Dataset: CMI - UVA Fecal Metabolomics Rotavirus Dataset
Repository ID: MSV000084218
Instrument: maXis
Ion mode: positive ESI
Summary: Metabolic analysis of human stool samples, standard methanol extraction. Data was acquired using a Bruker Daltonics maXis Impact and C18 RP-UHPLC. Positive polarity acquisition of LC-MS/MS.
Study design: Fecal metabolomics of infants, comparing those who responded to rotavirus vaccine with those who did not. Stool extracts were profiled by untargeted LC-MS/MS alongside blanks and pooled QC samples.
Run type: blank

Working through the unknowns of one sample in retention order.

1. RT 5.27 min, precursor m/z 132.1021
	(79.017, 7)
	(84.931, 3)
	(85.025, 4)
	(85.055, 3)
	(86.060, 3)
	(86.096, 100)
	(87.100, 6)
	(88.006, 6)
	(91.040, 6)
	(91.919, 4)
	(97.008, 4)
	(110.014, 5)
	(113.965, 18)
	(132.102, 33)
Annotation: Neutral losses: CH2O2 to 86.096. Ion C6H14NO2+, likely [M+H]+ of C6H13NO2; structure open. This scan alone may not settle the call. (p = 0.83).
Candidates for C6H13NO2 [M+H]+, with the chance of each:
- Leucine, CC(C)CC(N)C(=O)O (0.10)
- Isoleucine, CCC(C)C(N)C(=O)O (0.04)
- something else (0.86)

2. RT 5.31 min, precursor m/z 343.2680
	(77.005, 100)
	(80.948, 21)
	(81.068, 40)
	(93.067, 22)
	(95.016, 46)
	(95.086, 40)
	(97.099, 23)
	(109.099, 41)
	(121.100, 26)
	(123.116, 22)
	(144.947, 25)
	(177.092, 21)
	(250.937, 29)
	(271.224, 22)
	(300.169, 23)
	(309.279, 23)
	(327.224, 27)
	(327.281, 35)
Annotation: Neutral losses: H2S to 309.279. By mass alone: 123.116 C9H15+, 95.086 C7H11+.

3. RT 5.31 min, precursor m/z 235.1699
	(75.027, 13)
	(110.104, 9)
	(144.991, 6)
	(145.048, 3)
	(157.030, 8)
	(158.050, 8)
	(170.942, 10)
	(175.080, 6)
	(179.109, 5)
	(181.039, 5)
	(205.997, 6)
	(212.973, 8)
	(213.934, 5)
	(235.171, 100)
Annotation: Tentative composition C15H23O2+. Another ion of the same compound would help confirm this.

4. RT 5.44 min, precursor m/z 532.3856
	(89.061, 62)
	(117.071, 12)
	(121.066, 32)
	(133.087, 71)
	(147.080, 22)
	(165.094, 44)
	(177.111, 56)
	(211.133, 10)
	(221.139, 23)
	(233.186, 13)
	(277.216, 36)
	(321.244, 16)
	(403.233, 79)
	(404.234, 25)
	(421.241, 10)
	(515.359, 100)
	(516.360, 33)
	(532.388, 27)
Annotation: Neutral losses: NH3 to 515.359. [M+NH4]+ of C28H50O8, probably CC(C)(C)CC(C)(C)c1ccc(OCCOCCOCCOCCOCCOCCOCCO)cc1. (p = 0.74).
Candidates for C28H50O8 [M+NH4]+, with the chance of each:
- CC(C)(C)CC(C)(C)c1ccc(OCCOCCOCCOCCOCCOCCOCCO)cc1 (0.74)
- something else (0.26)

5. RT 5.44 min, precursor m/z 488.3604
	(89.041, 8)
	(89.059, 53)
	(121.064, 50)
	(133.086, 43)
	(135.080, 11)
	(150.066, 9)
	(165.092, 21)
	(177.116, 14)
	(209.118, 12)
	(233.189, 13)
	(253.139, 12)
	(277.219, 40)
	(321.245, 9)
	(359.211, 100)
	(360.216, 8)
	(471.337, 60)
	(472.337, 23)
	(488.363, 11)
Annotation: Composition C26H50NO7+; not identified further. This scan alone may not settle the call.

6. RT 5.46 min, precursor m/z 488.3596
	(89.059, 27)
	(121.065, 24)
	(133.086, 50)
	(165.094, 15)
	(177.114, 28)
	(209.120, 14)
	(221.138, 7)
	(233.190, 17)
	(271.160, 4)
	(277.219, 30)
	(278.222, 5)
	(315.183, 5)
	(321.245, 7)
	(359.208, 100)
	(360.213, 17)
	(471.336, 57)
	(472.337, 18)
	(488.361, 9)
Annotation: [M+NH4]+ of C26H46O7, probably CC(C)(C)CC(C)(C)c1ccc(OCCOCCOCCOCCOCCOCCO)cc1. (p = 0.75).
Candidates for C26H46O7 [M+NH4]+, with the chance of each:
- CC(C)(C)CC(C)(C)c1ccc(OCCOCCOCCOCCOCCOCCO)cc1 (0.75)
- something else (0.25)

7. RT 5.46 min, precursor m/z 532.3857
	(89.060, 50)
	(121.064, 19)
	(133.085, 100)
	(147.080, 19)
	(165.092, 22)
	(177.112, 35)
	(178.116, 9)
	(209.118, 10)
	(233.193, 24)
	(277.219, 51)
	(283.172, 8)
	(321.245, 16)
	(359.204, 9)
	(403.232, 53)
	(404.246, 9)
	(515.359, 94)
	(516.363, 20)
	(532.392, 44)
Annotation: Neutral losses: NH3 to 515.359. Composition C28H54NO8+; not identified further. This scan alone may not settle the call. (p = 0.97)

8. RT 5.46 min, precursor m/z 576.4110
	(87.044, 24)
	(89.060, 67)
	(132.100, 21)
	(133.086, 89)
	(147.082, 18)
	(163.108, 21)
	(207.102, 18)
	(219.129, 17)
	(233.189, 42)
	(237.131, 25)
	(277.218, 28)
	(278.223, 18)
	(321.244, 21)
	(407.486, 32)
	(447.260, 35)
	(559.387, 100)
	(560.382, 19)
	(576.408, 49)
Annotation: Tentative composition C30H58NO9+.
